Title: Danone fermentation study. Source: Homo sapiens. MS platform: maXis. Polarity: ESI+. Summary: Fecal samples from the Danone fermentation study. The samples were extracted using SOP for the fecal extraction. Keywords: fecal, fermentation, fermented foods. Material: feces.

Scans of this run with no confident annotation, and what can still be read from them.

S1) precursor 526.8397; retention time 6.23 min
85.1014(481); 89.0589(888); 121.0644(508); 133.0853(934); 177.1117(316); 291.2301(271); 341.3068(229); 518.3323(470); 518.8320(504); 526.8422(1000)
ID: By mass alone: 89.0589 C4H9O2+, 85.1014 C6H13+. Possible markers: 89.0589 (polyethylene glycol unit).

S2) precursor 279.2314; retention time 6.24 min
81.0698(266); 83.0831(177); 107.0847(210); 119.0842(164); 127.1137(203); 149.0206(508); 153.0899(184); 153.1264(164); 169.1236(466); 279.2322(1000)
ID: Best ion formula, uncertain: C18H31O2+.

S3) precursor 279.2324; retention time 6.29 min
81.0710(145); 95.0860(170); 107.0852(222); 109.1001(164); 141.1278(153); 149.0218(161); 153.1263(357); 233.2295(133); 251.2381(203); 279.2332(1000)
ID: The ion is C18H31O2+.
